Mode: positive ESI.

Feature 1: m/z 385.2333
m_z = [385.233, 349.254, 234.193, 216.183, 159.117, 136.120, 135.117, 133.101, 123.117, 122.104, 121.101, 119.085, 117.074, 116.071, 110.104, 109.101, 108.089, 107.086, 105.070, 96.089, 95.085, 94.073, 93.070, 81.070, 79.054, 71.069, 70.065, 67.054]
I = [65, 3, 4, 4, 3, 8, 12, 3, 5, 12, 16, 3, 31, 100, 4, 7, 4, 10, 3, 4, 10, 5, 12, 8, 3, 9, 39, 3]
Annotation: Small ions: 116.071 C5H10NO2+, 109.101 C8H13+, 107.086 C8H11+, 95.085 C7H11+, 93.070 C7H9+, 81.070 C6H9+, 70.065 C4H8N+. No formula scored well. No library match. It comes off at 6.8 min.

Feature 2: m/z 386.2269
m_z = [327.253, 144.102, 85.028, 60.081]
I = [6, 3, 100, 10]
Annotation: Small ions: 85.028 C4H5O2+, 60.081 C3H10N+. No formula scored well. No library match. It comes off at 6.8 min.

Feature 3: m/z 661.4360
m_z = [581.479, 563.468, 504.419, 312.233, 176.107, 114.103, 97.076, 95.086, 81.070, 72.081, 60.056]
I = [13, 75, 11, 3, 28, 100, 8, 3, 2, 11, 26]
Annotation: Mass differences fit SO3 to 581.479. Small ions: 114.103 C5H12N3+, 97.076 C5H9N2+, 72.081 C4H10N+. No formula scored well. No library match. It comes off at 6.9 min.

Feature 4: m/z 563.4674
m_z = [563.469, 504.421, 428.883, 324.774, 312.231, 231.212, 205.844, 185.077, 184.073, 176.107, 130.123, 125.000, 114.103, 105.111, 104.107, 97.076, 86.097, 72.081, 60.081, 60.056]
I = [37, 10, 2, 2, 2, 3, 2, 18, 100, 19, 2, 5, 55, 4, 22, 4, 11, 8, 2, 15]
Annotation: Small ions: 114.103 C5H12N3+, 104.107 C5H14NO+, 86.097 C5H12N+, 72.081 C4H10N+. No formula scored well. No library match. It comes off at 6.9 min.

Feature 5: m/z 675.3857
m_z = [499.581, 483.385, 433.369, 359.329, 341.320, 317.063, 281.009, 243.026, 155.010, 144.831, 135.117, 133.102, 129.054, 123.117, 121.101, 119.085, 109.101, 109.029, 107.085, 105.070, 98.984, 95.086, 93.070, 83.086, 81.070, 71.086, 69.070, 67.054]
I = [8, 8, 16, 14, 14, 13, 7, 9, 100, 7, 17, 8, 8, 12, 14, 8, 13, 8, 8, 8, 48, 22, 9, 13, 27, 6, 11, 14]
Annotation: Small ions: 133.102 C10H13+, 123.117 C9H15+, 119.085 C9H11+, 109.101 C8H13+, 109.029 C6H5O2+, 107.085 C8H11+, 105.070 C8H9+, 95.086 C7H11+, 93.070 C7H9+, 83.086 C6H11+, 81.070 C6H9+, 71.086 C5H11+, 69.070 C5H9+, 67.054 C5H7+. Ranked ion formulas (unconfirmed): C34H60O11P+ (100% of fragment height). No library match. It comes off at 7.0 min.

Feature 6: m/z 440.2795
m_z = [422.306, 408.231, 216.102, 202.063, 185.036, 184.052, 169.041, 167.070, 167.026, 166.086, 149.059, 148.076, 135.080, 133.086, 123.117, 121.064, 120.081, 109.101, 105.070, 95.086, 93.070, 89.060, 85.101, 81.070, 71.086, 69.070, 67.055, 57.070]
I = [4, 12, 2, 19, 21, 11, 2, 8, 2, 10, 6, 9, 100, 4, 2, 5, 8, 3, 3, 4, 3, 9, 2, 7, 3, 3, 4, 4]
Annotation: Ranked ion formulas (unconfirmed): C27H38NO4+ (89% of fragment height). If right, neutral C27H37NO4, [M+H]+. Under C27H38NO4+: fragments: 167.070 C9H11O3+, 166.086 C9H12NO2+, 149.059 C9H9O2+, 148.076 C9H10NO+, 135.080 C9H11O+, 121.064 C8H9O+, 120.081 C8H10N+, 95.086 C7H11+, 81.070 C6H9+, 67.055 C5H7+, 57.070 C4H9+. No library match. It comes off at 7.0 min.

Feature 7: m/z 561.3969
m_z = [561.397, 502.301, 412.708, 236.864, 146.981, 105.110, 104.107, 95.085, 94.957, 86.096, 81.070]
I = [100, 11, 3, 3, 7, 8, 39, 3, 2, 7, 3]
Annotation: Small ions: 104.107 C5H14NO+, 95.085 C7H11+, 86.096 C5H12N+, 81.070 C6H9+. No formula scored well. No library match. It comes off at 7.1 min.

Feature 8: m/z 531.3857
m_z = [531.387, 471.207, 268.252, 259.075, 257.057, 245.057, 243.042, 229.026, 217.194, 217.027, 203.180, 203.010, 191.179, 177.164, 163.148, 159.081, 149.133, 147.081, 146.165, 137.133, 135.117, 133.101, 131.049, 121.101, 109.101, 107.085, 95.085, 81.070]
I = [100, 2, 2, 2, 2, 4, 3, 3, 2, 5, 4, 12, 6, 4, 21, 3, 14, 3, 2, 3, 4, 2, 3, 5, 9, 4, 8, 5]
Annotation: Tentative composition C27H56NaO8+. This ion alone may not settle the call. (p = 0.67). It comes off at 7.4 min.
Fragment ions: 81.070: C6H9+; 95.085: C7H11+; 107.085: C8H11+; 109.101: C8H13+; 131.049: C9H7O+; 133.101: C10H13+; 137.133: C10H17+; 147.081: C10H11O+; 149.133: C11H17+; 163.148: C12H19+; 177.164: C13H21+; 191.179: C14H23+; 203.180: C15H23+; 531.387: C27H56NaO8+ precursor

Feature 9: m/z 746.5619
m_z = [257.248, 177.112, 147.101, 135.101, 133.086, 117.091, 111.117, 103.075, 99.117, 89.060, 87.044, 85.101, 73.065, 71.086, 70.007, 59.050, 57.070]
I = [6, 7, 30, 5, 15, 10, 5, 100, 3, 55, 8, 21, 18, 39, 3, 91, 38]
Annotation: Tentatively CCCCCCCCCCCCOCCOCCOCCOCCOCCOCCOCCOCCOCCOCCOCCOCCOC or a related isomer (C37H76O13, [M+NH4]+). Class: Organooxygen compounds. (p = 0.64). It comes off at 7.5 min.
Candidates for C37H76O13 [M+NH4]+, with the chance of each: CCCCCCCCCCCCOCCOCCOCCOCCOCCOCCOCCOCCOCCOCCOCCOCCOC (64%); none of these (36%)
Fragment ions: 57.070: C4H9+; 59.050: C3H7O+; 71.086: C5H11+; 73.065: C4H9O+; 85.101: C6H13+; 87.044: C4H7O2+; 89.060: C4H9O2+; 103.075: C5H11O2+; 111.117: C8H15+; 117.091: C6H13O2+; 133.086: C6H13O3+; 135.101: C6H15O3+; 147.101: C7H15O3+; 177.112: C8H17O4+; 257.248: C16H33O2+

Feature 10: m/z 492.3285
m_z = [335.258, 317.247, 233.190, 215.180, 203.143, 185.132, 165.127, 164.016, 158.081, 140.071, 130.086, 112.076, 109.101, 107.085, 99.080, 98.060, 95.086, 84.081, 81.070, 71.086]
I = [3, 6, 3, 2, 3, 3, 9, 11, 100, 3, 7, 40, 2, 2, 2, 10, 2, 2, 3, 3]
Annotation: Small ions: 165.127 C11H17O+, 158.081 C7H12NO3+, 130.086 C6H12NO2+, 112.076 C6H10NO+, 98.060 C5H8NO+. Ranked ion formulas (unconfirmed): C23H46N3O8+ (94% of fragment height). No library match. It comes off at 7.5 min.

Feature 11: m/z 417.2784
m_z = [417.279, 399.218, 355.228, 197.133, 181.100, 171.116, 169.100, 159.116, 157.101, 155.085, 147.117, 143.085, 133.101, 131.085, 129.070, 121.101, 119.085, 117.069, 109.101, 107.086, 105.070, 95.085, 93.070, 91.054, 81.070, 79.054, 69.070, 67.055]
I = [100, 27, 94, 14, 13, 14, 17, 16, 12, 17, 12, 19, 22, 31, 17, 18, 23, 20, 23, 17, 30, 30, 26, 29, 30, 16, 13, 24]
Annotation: Small ions: 171.116 C13H15+, 169.100 C13H13+, 159.116 C12H15+, 157.101 C12H13+, 155.085 C12H11+, 147.117 C11H15+, 143.085 C11H11+, 133.101 C10H13+, 131.085 C10H11+, 129.070 C10H9+, 119.085 C9H11+, 117.069 C9H9+, 109.101 C8H13+, 107.086 C8H11+, 105.070 C8H9+, 95.085 C7H11+, 93.070 C7H9+, 91.054 C7H7+, 81.070 C6H9+, 79.054 C6H7+, 69.070 C5H9+, 67.055 C5H7+. Ranked ion formulas (unconfirmed): C21H41N2O4S+ (95% of fragment height). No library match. It comes off at 7.6 min.

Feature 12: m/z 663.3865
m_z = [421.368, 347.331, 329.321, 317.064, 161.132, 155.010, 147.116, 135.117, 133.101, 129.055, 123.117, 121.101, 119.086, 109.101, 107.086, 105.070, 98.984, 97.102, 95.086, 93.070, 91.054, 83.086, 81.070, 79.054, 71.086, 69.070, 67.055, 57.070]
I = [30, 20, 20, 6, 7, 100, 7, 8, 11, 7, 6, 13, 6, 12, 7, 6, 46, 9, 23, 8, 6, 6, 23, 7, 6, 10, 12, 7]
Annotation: Small ions: 161.132 C12H17+, 147.116 C11H15+, 133.101 C10H13+, 129.055 C6H9O3+, 123.117 C9H15+, 119.086 C9H11+, 109.101 C8H13+, 107.086 C8H11+, 105.070 C8H9+, 97.102 C7H13+, 95.086 C7H11+, 93.070 C7H9+, 91.054 C7H7+, 83.086 C6H11+, 81.070 C6H9+, 79.054 C6H7+, 71.086 C5H11+, 69.070 C5H9+, 67.055 C5H7+, 57.070 C4H9+. Ranked ion formulas (unconfirmed): C33H60O11P+ (100% of fragment height). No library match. It comes off at 7.6 min.

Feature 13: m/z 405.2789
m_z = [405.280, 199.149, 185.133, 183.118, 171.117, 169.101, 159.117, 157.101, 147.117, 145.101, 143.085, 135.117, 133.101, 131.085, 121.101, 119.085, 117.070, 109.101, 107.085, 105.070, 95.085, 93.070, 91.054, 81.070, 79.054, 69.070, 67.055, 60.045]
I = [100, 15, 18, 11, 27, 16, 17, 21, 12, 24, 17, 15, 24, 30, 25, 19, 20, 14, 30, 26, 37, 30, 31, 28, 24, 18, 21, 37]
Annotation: Small ions: 171.117 C13H15+, 169.101 C13H13+, 159.117 C12H15+, 157.101 C12H13+, 147.117 C11H15+, 145.101 C11H13+, 143.085 C11H11+, 133.101 C10H13+, 131.085 C10H11+, 119.085 C9H11+, 117.070 C9H9+, 109.101 C8H13+, 107.085 C8H11+, 105.070 C8H9+, 95.085 C7H11+, 93.070 C7H9+, 91.054 C7H7+, 81.070 C6H9+, 79.054 C6H7+, 69.070 C5H9+, 67.055 C5H7+, 60.045 C2H6NO+. No formula scored well. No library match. It comes off at 7.6 min.

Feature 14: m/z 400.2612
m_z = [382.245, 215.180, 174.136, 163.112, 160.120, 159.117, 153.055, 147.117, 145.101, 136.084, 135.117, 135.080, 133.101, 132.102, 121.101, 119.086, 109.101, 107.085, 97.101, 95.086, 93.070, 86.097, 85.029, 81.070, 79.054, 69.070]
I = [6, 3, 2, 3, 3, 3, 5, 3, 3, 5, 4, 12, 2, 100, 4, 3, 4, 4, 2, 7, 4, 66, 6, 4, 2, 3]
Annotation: Ranked ion formulas (unconfirmed): C21H39NO4P+ (92% of fragment height). Under C21H39NO4P+: assigned ions: 135.080 C9H11O+, 107.085 C8H11+, 95.086 C7H11+, 93.070 C7H9+, 86.097 C5H12N+. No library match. It comes off at 7.6 min.

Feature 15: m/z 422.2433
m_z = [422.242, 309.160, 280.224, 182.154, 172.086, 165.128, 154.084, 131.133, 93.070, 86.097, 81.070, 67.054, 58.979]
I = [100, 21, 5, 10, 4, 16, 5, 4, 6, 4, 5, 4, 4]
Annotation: Small ions: 172.086 C10H10N3+, 165.128 C11H17O+, 93.070 C7H9+, 86.097 C5H12N+, 81.070 C6H9+, 67.054 C5H7+. No formula scored well. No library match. It comes off at 7.7 min.

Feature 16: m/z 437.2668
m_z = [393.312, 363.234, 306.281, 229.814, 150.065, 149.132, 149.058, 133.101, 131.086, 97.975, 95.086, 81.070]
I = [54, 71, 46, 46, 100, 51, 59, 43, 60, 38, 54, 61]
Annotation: Tentative composition C23H42KO5+. This ion alone may not settle the call. It comes off at 7.7 min.

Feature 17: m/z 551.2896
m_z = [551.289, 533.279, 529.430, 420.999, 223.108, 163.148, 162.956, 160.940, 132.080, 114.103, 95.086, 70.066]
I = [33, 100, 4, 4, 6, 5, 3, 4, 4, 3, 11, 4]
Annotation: [M+H]+ of C35H38N2O4; best candidate, uncertain: O=C1N(Cc2cccc(CO)c2)C(CCc2ccccc2)C(O)C(Cc2ccccc2)N1Cc1cccc(CO)c1. (p = 0.60). It comes off at 7.8 min.
Candidates for C35H38N2O4 [M+H]+, with the chance of each: O=C1N(Cc2cccc(CO)c2)C(CCc2ccccc2)C(O)C(Cc2ccccc2)N1Cc1cccc(CO)c1 (60%); none of these (40%)
Fragment ions: 70.066: C4H8N+; 95.086: C7H11+; 163.148: C12H19+; 223.108: C11H15N2O3+; 533.279: C35H37N2O3+ (H2O lost); 551.289: C35H39N2O4+ precursor

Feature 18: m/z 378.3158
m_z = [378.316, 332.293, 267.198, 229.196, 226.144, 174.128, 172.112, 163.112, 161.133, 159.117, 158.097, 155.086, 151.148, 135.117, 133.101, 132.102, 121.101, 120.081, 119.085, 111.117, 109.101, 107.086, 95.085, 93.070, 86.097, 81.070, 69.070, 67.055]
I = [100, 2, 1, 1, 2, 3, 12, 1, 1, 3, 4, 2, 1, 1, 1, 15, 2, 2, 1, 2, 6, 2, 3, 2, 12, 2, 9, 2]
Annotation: Small ions: 174.128 C12H16N+, 172.112 C12H14N+, 163.112 C11H15O+, 161.133 C12H17+, 159.117 C12H15+, 151.148 C11H19+, 133.101 C10H13+, 132.102 C6H14NO2+, 120.081 C8H10N+, 119.085 C9H11+, 111.117 C8H15+, 109.101 C8H13+, 107.086 C8H11+, 95.085 C7H11+, 93.070 C7H9+, 86.097 C5H12N+, 81.070 C6H9+, 69.070 C5H9+, 67.055 C5H7+. No formula scored well. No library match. It comes off at 7.8 min.

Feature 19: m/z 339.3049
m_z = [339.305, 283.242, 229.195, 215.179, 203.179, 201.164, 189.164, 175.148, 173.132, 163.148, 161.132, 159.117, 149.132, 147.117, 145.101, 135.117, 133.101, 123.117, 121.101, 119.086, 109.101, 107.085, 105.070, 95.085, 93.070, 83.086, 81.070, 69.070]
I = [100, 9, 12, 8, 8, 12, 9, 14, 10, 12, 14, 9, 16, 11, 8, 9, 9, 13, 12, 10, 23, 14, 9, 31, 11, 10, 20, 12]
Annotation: Tentative composition C25H39+. (p = 0.58). It comes off at 7.9 min.
Candidates for C25H42O2 [M+H-2H2O]+, with the chance of each: CC(=CCCC(C)C1CCC2(C)CC3(O)C(C)CCC3C(C)=CCC12)CO (11%); CC(=CCCC(C)C1(O)CCC(C)=CCC=C(C)CCC=C(C)CC1)CO (4%); none of these (85%)
Fragment ions: 69.070: C5H9+; 81.070: C6H9+; 83.086: C6H11+; 93.070: C7H9+; 95.085: C7H11+; 105.070: C8H9+; 107.085: C8H11+; 109.101: C8H13+; 119.086: C9H11+; 123.117: C9H15+; 133.101: C10H13+; 145.101: C11H13+ (C14H26 lost); 147.117: C11H15+ (C14H24 lost); 149.132: C11H17+ (C14H22 lost); 159.117: C12H15+ (C13H24 lost); 161.132: C12H17+ (C13H22 lost); 163.148: C12H19+ (C13H20 lost); 173.132: C13H17+ (C12H22 lost); 175.148: C13H19+ (C12H20 lost); 189.164: C14H21+ (C11H18 lost); 201.164: C15H21+ (C10H18 lost); 203.179: C15H23+ (C10H16 lost); 215.179: C16H23+ (C9H16 lost); 229.195: C17H25+ (C8H14 lost); 283.242: C21H31+ (C4H8 lost); 339.305: C25H39+ precursor

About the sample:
Source given for the study: environmental samples
Instrument: Q Exactive
Method: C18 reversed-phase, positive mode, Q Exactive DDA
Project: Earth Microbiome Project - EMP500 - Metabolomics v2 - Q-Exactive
